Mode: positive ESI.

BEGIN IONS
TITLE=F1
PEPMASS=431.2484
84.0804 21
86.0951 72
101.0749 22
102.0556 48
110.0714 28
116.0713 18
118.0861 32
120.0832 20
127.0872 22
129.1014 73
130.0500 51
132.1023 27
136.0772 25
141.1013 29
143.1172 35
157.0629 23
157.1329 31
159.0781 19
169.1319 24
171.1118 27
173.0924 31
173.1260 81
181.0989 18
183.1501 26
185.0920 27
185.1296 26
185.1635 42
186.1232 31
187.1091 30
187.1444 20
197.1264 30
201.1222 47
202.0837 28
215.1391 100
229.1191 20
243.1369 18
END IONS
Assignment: By mass alone: 130.0500 C5H8NO3+, 127.0872 C6H11N2O+, 118.0861 C5H12NO2+, 116.0713 C5H10NO2+, 102.0556 C4H8NO2+, 86.0951 C5H12N+, 84.0804 C5H10N+. No confident formula. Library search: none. It comes off at 2.9 min.

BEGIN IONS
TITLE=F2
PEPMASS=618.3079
169.0983 17
172.0697 21
186.0866 23 C7H12N3O3+
187.1059 35
197.1266 23
201.1237 31 C9H17N2O3+
215.1366 30
217.0794 17
226.1180 18 C10H16N3O3+
228.1329 18 C10H18N3O3+
229.1164 33
230.1128 22
241.0769 22
243.1322 74 C11H19N2O4+
244.0938 26
244.1312 38
258.1103 18
259.1012 49
261.1477 19 C16H21O3+
301.1102 18
313.1508 21
341.1414 22
357.1717 21
358.1660 22 C9H24N7O8+
372.1743 29
388.1418 26
393.9684 20
413.9828 17
455.9870 16
475.9926 20
477.9901 28
487.2171 26
540.0052 100
558.0150 33
616.3563 16
618.3097 23 C25H44N7O11+ (precursor)
END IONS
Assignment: Likely formula C25H43N7O11 ([M+H]+, ion C25H44N7O11+). This scan alone may not settle the call. (p = 0.80). It comes off at 2.9 min.

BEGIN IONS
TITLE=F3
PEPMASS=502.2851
86.0954 78 C5H12N+
115.0871 27 C5H11N2O+
120.0813 60 C8H10N+
129.1038 34
130.0499 25 C5H8NO3+
133.0614 35 C4H9N2O3+
141.1023 25 C7H13N2O+
143.0831 68
143.1170 72 C7H15N2O+
147.0783 37
148.0591 48 C5H10NO4+
169.1342 64 C9H17N2O+
171.1123 59 C8H15N2O2+
173.1285 45 C8H17N2O2+
185.0921 38 C8H13N2O3+
185.1632 100 C10H21N2O+
186.1703 33 C8H20N5+
187.0710 30 C7H11N2O4+
187.1056 39
197.1284 80 C10H17N2O2+
199.1064 26 C9H15N2O3+
201.0877 33 C8H13N2O4+
201.1241 62 C9H17N2O3+
211.1121 26 C15H15O+
213.0916 30 C14H13O2+
213.1587 43 C11H21N2O2+
214.1543 37 C10H20N3O2+
215.1378 88 C10H19N2O3+
229.1188 31 C10H17N2O4+
229.1511 43
241.0795 26
242.1489 75 C11H20N3O3+
243.1338 33 C11H19N2O4+
261.1444 81 C11H21N2O5+
286.1399 42 C12H20N3O5+
314.1679 27
END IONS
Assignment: Best ion formula, uncertain: C22H40N5O8+. This spectrum alone may not be enough to confirm it. (p = 0.62). It comes off at 2.9 min.

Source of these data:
Source: Mus musculus
Acquired on: maXis
Preparation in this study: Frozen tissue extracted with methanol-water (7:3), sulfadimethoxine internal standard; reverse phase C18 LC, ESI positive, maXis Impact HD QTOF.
Run details: material: duodenum; extract: methanol-water (7:3); treatment: vehicle gavage; health: healthy; background: antibiotic treated (ampicillin, vancomycin, neomycin, metronidazole); method: C18 reverse phase, ESI positive, maXis Impact HD
Project: Antibiotic Mice All Tissue
Repository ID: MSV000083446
